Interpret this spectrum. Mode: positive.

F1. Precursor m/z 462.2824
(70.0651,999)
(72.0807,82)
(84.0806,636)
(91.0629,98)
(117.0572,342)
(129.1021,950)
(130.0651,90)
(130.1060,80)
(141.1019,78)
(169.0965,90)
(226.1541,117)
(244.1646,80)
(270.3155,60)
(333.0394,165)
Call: Fragments with one fitting formula: 141.1019 C7H13N2O+, 130.0651 C9H8N+, 129.1021 C6H13N2O+, 84.0806 C5H10N+, 72.0807 C4H10N+, 70.0651 C4H8N+. Eluted at 2.9 min.

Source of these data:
Sample origin: Mus musculus
Mass spectrometer: Q Exactive
Extract: 70% methanol
Material: ileum
Project: BAAT knockout mouse metabolome
